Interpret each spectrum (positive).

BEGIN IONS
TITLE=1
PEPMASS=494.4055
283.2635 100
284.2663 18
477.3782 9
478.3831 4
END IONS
Ion formula C26H56NO7+; adduct and structure open. Some main peaks are unassigned, so the spectrum may be mixed. Elutes at 455 s.

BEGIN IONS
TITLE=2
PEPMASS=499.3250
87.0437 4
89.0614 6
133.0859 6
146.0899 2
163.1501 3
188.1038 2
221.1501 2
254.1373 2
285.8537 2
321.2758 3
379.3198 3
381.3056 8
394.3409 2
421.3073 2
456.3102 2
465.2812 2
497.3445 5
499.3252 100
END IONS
Small ions: 133.0859 C6H13O3+, 87.0437 C4H7O2+. No formula scored well. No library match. Elutes at 446 s.

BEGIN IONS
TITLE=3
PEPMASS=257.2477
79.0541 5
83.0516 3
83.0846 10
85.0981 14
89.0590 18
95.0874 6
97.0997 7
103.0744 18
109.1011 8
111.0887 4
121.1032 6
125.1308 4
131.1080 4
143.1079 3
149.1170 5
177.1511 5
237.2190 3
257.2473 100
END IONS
Ion formula C16H33O2+; adduct and structure open. Elutes at 456 s.

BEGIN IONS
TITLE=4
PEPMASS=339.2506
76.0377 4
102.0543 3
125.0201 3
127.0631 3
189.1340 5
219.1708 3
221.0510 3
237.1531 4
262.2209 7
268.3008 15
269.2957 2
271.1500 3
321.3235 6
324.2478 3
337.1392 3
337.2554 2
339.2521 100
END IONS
Tentative composition C20H35O4+. This scan alone may not settle the call. Elutes at 421 s.

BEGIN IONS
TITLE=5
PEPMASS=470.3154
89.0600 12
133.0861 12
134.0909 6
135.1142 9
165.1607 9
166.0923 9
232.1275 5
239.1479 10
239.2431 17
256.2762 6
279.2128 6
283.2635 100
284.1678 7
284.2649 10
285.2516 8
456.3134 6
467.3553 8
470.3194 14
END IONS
Small ions: 133.0861 C6H13O3+, 89.0600 C4H9O2+. No formula scored well. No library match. Elutes at 440 s.

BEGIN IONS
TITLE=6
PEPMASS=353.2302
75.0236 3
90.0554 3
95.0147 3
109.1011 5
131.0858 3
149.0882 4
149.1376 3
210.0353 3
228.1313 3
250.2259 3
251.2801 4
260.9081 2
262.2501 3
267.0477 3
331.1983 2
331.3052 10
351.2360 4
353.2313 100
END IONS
Tentative composition C18H34NaO5+. Another ion of the same compound would help confirm this. Elutes at 432 s.

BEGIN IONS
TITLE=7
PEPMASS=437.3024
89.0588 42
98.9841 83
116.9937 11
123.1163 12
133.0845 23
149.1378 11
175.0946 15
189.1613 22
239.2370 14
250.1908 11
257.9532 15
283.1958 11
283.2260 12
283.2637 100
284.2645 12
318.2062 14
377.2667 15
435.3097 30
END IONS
Tentative composition C22H46O6P+. This scan alone may not settle the call. Elutes at 443 s.
Assigned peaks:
  283.2637: C18H35O2+
  283.2260: C17H31O3+
  239.2370: C16H31O+
  123.1163: C9H15+
  98.9841: H4O4P+
Structure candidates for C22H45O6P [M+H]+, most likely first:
  22-phosphonooxydocosanoic acid, O=C(O)CCCCCCCCCCCCCCCCCCCCCOP(=O)(O)O (22%)
  CC(C)(C)CCCCCCCCC(=O)C(O)C(C)(C)COP(=O)(O)OC(C)(C)C (14%)
  2-(2-octadec-1-enoxyethoxy)ethyl dihydrogen phosphate, CCCCCCCCCCCCCCCCC=COCCOCCOP(=O)(O)O (3%)
  something else (61%)

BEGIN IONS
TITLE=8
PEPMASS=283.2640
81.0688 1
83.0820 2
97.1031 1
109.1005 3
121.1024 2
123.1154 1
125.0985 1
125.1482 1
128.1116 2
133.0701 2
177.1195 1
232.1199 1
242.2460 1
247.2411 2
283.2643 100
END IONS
Ion formula C18H35O2+; adduct and structure open. May be an in-source fragment. Elutes at 450 s.

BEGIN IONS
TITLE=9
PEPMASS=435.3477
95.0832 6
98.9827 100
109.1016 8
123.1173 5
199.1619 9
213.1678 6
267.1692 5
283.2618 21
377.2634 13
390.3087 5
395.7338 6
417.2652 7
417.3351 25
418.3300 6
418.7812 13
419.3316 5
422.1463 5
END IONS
Tentative composition C27H47O4+. Some main peaks are unassigned, so the spectrum may be mixed. Elutes at 446 s.

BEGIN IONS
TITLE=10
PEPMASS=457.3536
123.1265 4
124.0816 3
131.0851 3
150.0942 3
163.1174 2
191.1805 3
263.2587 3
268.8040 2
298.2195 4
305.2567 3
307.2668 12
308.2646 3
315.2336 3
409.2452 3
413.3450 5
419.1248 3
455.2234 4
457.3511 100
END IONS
Tentative composition C26H49O6+. This scan alone may not settle the call. Elutes at 437 s.

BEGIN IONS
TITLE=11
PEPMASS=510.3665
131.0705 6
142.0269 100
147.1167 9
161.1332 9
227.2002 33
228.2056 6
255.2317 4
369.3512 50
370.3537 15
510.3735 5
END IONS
Tentatively CC(C)CCCC(C)C1CCC2C3CC=C4CC(OP(=O)(O)OCCN)CCC4(C)C3CCC12C or a related isomer (C29H52NO4P, [M+H]+). Elutes at 420 s.
Assigned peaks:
  510.3735: C29H53NO4P+ (precursor)
  369.3512: C27H45+
  147.1167: C11H15+
  142.0269: C2H9NO4P+
Structure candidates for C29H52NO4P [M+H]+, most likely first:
  CC(C)CCCC(C)C1CCC2C3CC=C4CC(OP(=O)(O)OCCN)CCC4(C)C3CCC12C (17%)
  something else (83%)

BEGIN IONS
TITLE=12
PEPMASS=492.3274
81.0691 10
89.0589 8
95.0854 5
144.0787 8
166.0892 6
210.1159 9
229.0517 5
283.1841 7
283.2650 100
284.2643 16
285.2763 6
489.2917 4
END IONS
Small ions: 95.0854 C7H11+, 89.0589 C4H9O2+, 81.0691 C6H9+. No formula scored well. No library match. Elutes at 440 s.

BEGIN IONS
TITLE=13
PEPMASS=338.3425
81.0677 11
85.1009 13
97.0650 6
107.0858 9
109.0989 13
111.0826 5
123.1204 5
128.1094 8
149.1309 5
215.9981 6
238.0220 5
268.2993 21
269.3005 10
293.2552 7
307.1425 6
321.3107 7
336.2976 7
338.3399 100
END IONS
Tentative composition C22H44NO+. Elutes at 425 s.

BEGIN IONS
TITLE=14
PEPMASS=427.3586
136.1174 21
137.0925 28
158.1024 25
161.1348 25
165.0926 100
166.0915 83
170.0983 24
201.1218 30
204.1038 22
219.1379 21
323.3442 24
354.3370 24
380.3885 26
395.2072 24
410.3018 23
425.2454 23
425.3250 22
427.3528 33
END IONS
Ion formula C29H47O2+; adduct and structure open. This scan alone may not settle the call. Elutes at 446 s.

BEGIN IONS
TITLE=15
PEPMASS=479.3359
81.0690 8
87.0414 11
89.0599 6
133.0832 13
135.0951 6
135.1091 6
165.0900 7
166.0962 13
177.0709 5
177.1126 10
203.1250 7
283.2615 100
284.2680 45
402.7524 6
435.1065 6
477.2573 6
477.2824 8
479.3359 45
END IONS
Tentative composition C31H44NO3+. The selected precursor is its M+1 isotope peak. Elutes at 439 s.

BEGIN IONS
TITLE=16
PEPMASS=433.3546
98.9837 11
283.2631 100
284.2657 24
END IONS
Likely 2-[2-[2-(2-hydroxyethoxy)ethoxy]ethoxy]ethyl hexadecanoate, CCCCCCCCCCCCCCCC(=O)OCCOCCOCCOCCO or a close isomer (C24H48O6, [M+H]+). Elutes at 454 s.
Assigned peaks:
  283.2631: C18H35O2+
Structure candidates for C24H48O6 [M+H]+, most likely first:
  2-[2-[2-(2-hydroxyethoxy)ethoxy]ethoxy]ethyl hexadecanoate, CCCCCCCCCCCCCCCC(=O)OCCOCCOCCOCCO (80%)
  something else (20%)

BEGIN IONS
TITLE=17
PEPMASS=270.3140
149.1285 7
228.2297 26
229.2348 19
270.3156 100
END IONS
Tentative composition C18H40N+. Elutes at 433 s.

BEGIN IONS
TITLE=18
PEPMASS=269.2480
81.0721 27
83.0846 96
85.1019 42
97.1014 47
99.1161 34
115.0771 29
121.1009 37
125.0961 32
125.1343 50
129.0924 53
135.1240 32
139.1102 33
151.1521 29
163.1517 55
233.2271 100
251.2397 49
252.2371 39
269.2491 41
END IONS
Ion formula C17H33O2+; adduct and structure open. Some main peaks are unassigned, so the spectrum may be mixed. Elutes at 448 s.

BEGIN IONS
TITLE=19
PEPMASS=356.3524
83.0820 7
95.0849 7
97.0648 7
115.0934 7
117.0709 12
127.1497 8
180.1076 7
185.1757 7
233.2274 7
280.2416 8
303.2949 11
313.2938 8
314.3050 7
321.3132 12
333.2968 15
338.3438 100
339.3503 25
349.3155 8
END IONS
Ion formula C22H46NO2+; adduct and structure open. This scan alone may not settle the call. Elutes at 425 s.

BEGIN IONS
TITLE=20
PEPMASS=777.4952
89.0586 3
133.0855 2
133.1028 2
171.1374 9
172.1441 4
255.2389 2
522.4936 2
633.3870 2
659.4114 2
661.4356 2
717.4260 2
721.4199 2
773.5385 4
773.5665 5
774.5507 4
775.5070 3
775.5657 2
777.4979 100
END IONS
Tentative composition C38H74NaO14+. This scan alone may not settle the call. Elutes at 420 s.

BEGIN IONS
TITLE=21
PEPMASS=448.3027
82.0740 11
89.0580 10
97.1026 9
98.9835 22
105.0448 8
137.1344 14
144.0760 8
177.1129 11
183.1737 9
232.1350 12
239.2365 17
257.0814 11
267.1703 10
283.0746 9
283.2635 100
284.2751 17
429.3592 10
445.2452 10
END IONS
Tentative composition C26H42NO5+. This scan alone may not settle the call. Elutes at 442 s.
Assigned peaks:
  283.2635: C18H35O2+
  239.2365: C16H31O+
  183.1737: C12H23O+

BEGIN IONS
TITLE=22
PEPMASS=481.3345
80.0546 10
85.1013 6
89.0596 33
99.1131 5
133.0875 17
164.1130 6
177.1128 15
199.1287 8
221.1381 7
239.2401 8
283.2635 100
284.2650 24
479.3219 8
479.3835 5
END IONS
Small ions: 89.0596 C4H9O2+, 85.1013 C6H13+. No formula scored well. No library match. Elutes at 439 s.

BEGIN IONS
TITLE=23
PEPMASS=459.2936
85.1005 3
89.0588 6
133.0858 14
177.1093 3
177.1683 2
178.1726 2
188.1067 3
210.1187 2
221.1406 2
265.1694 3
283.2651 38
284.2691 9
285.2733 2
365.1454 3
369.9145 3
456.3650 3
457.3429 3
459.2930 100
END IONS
Tentative composition C24H43O8+. This scan alone may not settle the call. Elutes at 443 s.

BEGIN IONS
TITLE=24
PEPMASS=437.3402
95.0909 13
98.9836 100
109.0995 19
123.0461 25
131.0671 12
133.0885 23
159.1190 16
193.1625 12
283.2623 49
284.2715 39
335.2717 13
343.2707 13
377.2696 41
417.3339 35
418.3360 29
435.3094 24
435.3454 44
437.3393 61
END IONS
Tentative composition C30H45O2+. This scan alone may not settle the call. Elutes at 444 s.

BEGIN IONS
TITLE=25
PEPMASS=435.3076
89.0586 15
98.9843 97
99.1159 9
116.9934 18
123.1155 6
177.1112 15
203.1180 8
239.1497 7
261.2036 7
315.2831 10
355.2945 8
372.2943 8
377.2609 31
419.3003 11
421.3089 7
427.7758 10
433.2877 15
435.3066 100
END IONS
Tentative composition C24H44NaO5+. Another ion of the same compound would help confirm this. Elutes at 439 s.
Assigned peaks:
  435.3066: C24H44NaO5+ (precursor)
  355.2945: C23H40NaO+
  123.1155: C9H15+
  99.1159: C7H15+

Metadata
Species: Homo sapiens
Mass spectrometer: maXis
Study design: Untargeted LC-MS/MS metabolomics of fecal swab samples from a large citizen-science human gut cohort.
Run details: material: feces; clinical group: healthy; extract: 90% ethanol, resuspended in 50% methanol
Data set: AmericanGut3K dataset
